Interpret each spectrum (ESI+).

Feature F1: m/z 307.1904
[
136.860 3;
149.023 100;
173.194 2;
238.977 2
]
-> C18H27O4+; most likely C18H26O4 as [M+H]+. No structure assigned. Class: Benzene and substituted derivatives. Confidence 0.84. Eluted at 2680 s.
Possible structures for C18H26O4 [M+H]+ (probability): Dipentyl phthalate, CCCCCOC(=O)c1ccccc1C(=O)OCCCCC: 49%; Monoisodecyl phthalate, CC(C)CCCCCCCOC(=O)c1ccccc1C(=O)O: 3%; 2-{[(6-ethyloctyl)oxy]carbonyl}benzoic acid, CCC(CC)CCCCCOC(=O)c1ccccc1C(=O)O: 3%; something else: 45%
Peak assignments: 149.023 C8H5O3+

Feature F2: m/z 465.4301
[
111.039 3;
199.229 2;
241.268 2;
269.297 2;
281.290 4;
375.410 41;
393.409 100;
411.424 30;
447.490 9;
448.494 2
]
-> Tentative composition C30H57O3+. Another ion of the same compound would help confirm this. Confidence 0.81. Eluted at 2684 s.
Peak assignments: 393.409 C27H53O+

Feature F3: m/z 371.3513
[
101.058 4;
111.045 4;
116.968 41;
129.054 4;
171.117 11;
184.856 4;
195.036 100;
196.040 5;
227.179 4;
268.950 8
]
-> Tentative composition C23H47O3+. Another ion of the same compound would help confirm this. Some main peaks are unassigned, so the spectrum may be mixed. Eluted at 2717 s.

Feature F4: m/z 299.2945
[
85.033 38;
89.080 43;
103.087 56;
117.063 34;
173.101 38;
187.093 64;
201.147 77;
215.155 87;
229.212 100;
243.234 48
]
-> Composition C19H39O2+; not identified further. A better scan would help confirm this. Some main peaks are unassigned, so the spectrum may be mixed. Eluted at 2719 s.

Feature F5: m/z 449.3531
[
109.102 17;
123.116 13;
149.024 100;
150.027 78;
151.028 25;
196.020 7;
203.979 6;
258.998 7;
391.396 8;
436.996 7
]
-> Small ions: 123.116 C9H15+, 109.102 C8H13+. Eluted at 2720 s.

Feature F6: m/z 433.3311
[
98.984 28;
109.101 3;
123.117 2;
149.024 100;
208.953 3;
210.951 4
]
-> Tentative composition C27H45O4+. Confidence 0.58. Eluted at 2722 s.
Possible structures for C27H44O4 [M+H]+ (probability): 2-O-decyl 1-O-nonyl benzene-1,2-dicarboxylate, CCCCCCCCCCOC(=O)c1ccccc1C(=O)OCCCCCCCCC: 16%; something else: 84%
Peak assignments: 149.024 C8H5O3+

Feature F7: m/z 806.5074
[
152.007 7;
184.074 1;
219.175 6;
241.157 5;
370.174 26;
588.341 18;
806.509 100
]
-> Tentatively CC(C)Cc1cc(Cn2c(=O)n(Cc3cc(CC(C)C)c(O)c(C(C)(C)C)c3)c(=O)n(Cc3cc(CC(C)C)c(O)c(C(C)(C)C)c3)c2=O)cc(C(C)(C)C)c1O or a related isomer (C48H69N3O6, [M+Na]+). Class: Benzene and substituted derivatives. Confidence 0.51. Eluted at 2729 s.
Possible structures for C48H69N3O6 [M+Na]+ (probability): Irganox 3114, CC(C)(C)c1cc(Cn2c(=O)n(Cc3cc(C(C)(C)C)c(O)c(C(C)(C)C)c3)c(=O)n(Cc3cc(C(C)(C)C)c(O)c(C(C)(C)C)c3)c2=O)cc(C(C)(C)C)c1O: 30%; CC(C)Cc1cc(Cn2c(=O)n(Cc3cc(CC(C)C)c(O)c(C(C)(C)C)c3)c(=O)n(Cc3cc(CC(C)C)c(O)c(C(C)(C)C)c3)c2=O)cc(C(C)(C)C)c1O: 3%; something else: 67%
Peak assignments: 152.007 C3H3N3NaO3+; 219.175 C15H23O+; 241.157 C15H22NaO+; 370.174 C18H25N3NaO4+; 806.509 C48H69N3NaO6+ (precursor)

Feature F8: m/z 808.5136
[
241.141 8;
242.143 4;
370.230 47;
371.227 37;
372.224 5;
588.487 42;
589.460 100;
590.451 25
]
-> Tentative composition C48H69N3NaO6+. The selected precursor is its M+2 isotope peak. Confidence 0.58. Eluted at 2739 s.

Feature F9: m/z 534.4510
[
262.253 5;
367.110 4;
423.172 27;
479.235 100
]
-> Tentative composition C33H60NO4+. A better scan would help confirm this. Some main peaks are unassigned, so the spectrum may be mixed. Eluted at 2776 s.

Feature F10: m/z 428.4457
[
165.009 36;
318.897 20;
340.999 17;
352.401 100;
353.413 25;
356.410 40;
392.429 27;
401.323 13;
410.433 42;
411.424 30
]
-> Tentative composition C27H58NO2+. Eluted at 2781 s.

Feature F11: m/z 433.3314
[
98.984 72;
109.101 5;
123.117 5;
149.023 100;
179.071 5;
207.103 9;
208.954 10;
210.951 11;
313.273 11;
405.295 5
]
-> Tentative composition C27H45O4+. Confidence 0.58. Eluted at 2789 s.
Possible structures for C27H44O4 [M+H]+ (probability): 2-O-decyl 1-O-nonyl benzene-1,2-dicarboxylate, CCCCCCCCCCOC(=O)c1ccccc1C(=O)OCCCCCCCCC: 16%; something else: 84%
Peak assignments: 109.101 C8H13+; 123.117 C9H15+; 149.023 C8H5O3+; 179.071 C10H11O3+; 207.103 C12H15O3+; 313.273 C19H37O3+

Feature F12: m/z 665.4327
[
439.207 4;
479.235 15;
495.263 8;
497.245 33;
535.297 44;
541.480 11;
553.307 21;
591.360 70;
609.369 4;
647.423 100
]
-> Candidate ion formulas, none certain: C43H57N2O4+ (76% of fragment height). Neutral losses: H2O to 647.423. Eluted at 2791 s.

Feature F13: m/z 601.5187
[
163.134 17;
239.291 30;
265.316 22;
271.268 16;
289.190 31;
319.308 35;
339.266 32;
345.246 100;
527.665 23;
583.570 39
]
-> Composition C39H69O4+; not identified further. A better scan would help confirm this. Some main peaks are unassigned, so the spectrum may be mixed. Eluted at 2794 s.

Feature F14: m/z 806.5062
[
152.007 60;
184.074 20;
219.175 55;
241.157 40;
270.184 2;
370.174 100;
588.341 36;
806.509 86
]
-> Tentatively CC(C)Cc1cc(Cn2c(=O)n(Cc3cc(CC(C)C)c(O)c(C(C)(C)C)c3)c(=O)n(Cc3cc(CC(C)C)c(O)c(C(C)(C)C)c3)c2=O)cc(C(C)(C)C)c1O or a related isomer (C48H69N3O6, [M+Na]+). Class: Benzene and substituted derivatives. Confidence 0.50. Eluted at 2795 s.
Possible structures for C48H69N3O6 [M+Na]+ (probability): Irganox 3114, CC(C)(C)c1cc(Cn2c(=O)n(Cc3cc(C(C)(C)C)c(O)c(C(C)(C)C)c3)c(=O)n(Cc3cc(C(C)(C)C)c(O)c(C(C)(C)C)c3)c2=O)cc(C(C)(C)C)c1O: 30%; CC(C)Cc1cc(Cn2c(=O)n(Cc3cc(CC(C)C)c(O)c(C(C)(C)C)c3)c(=O)n(Cc3cc(CC(C)C)c(O)c(C(C)(C)C)c3)c2=O)cc(C(C)(C)C)c1O: 3%; something else: 67%
Peak assignments: 152.007 C3H3N3NaO3+; 184.074 C10H11NNaO+; 219.175 C15H23O+; 241.157 C15H22NaO+; 370.174 C18H25N3NaO4+; 806.509 C48H69N3NaO6+ (precursor)

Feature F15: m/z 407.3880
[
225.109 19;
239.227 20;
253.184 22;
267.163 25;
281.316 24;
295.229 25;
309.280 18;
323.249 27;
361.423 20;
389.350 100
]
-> Composition C27H51O2+; not identified further. A better scan would help confirm this. Some main peaks are unassigned, so the spectrum may be mixed. Eluted at 2837 s.

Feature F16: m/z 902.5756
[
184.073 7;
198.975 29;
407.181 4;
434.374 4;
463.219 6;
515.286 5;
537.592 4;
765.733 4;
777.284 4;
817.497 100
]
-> Tentative composition C47H85NO13P+. A better scan would help confirm this. Eluted at 2837 s.

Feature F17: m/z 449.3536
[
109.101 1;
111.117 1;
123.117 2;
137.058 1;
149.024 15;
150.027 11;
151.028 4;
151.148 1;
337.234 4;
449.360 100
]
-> Small ions: 151.148 C11H19+, 123.117 C9H15+, 111.117 C8H15+, 109.101 C8H13+. Eluted at 2847 s.

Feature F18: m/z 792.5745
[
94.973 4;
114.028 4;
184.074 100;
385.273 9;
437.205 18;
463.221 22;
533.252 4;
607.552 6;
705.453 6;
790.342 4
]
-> Probably PS 36:0, C42H82NO10P, as [M+H]+. A better scan would help confirm this. Confidence 0.82. Eluted at 2850 s.
Peak assignments: 184.074 C5H15NO4P+

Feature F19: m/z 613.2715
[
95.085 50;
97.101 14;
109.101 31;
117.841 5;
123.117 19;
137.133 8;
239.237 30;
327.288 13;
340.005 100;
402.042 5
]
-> Candidate ion formulas, none certain: C27H41N4O12+ (75% of fragment height). Small ions: 137.133 C10H17+, 123.117 C9H15+, 109.101 C8H13+, 97.101 C7H13+, 95.085 C7H11+. Eluted at 2856 s.

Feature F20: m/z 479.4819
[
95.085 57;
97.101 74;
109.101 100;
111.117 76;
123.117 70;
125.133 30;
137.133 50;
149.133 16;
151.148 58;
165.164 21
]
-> Candidate ion formulas, none certain: C32H63O2+ (97% of fragment height). If C32H63O2+: assigned ions: 165.164 C12H21+, 151.148 C11H19+, 149.133 C11H17+, 137.133 C10H17+, 125.133 C9H17+, 123.117 C9H15+, 111.117 C8H15+, 109.101 C8H13+, 97.101 C7H13+, 95.085 C7H11+. Eluted at 2861 s.

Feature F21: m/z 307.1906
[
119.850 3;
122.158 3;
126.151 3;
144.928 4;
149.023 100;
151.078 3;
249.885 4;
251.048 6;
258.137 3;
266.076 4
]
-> C18H27O4+; most likely C18H26O4 as [M+H]+. No structure assigned. Class: Benzene and substituted derivatives. Confidence 0.87. Eluted at 2868 s.
Possible structures for C18H26O4 [M+H]+ (probability): Dipentyl phthalate, CCCCCOC(=O)c1ccccc1C(=O)OCCCCC: 30%; something else: 70%
Peak assignments: 149.023 C8H5O3+

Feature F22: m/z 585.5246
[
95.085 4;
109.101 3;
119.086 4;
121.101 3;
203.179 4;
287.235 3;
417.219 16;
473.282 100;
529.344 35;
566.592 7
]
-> Tentative composition C39H69O3+. A better scan would help confirm this. Some main peaks are unassigned, so the spectrum may be mixed. Eluted at 2876 s.

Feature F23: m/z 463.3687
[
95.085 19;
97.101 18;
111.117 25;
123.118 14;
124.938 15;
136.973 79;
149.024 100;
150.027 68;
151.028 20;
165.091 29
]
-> Small ions: 111.117 C8H15+, 97.101 C7H13+, 95.085 C7H11+. Eluted at 2898 s.

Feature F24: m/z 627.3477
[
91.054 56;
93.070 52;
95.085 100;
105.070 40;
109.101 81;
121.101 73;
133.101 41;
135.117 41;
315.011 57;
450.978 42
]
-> Candidate ion formulas, none certain: C31H51N2O11+ (95% of fragment height). Small ions: 135.117 C10H15+, 133.101 C10H13+, 121.101 C9H13+, 109.101 C8H13+, 105.070 C8H9+, 95.085 C7H11+, 93.070 C7H9+, 91.054 C7H7+. Eluted at 2900 s.

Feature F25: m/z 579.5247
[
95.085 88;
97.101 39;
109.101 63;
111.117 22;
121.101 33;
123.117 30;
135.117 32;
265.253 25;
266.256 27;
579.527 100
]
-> Candidate ion formulas, none certain: C39H67N2O+ (67% of fragment height). Small ions: 135.117 C10H15+, 123.117 C9H15+, 121.101 C9H13+, 111.117 C8H15+, 109.101 C8H13+, 97.101 C7H13+, 95.085 C7H11+. Eluted at 2925 s.

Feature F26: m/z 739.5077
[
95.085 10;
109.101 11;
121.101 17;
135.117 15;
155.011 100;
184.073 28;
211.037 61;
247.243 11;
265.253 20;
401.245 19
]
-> Small ions: 135.117 C10H15+, 121.101 C9H13+, 109.101 C8H13+, 95.085 C7H11+. Eluted at 2929 s.

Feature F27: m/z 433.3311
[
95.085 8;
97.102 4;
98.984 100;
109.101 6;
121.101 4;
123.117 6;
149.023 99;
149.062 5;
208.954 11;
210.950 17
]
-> Tentative composition C27H45O4+. Eluted at 2942 s.

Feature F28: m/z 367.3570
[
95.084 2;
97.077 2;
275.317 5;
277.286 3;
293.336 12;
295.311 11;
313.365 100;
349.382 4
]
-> Tentative composition C24H47O2+. A better scan would help confirm this. Some main peaks are unassigned, so the spectrum may be mixed. Eluted at 2948 s.

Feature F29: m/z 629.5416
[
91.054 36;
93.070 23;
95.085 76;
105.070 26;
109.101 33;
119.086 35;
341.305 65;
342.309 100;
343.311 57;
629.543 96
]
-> Small ions: 119.086 C9H11+, 109.101 C8H13+, 105.070 C8H9+, 95.085 C7H11+, 93.070 C7H9+, 91.054 C7H7+. Eluted at 2993 s.

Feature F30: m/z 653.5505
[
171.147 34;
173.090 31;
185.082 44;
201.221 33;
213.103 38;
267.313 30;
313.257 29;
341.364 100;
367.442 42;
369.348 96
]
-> Composition C43H73O4+; not identified further. A better scan would help confirm this. Some main peaks are unassigned, so the spectrum may be mixed. Eluted at 3018 s.

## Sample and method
Species: Homo sapiens
MS platform: LTQ Orbitrap Velos
Preparation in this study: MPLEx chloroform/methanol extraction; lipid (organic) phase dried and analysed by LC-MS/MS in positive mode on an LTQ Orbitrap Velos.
Time: 18 hours
Method: lipidomics, positive mode
Treatment: icMERS-CoV infection
Material: Calu-3 2B4 cells
Dataset: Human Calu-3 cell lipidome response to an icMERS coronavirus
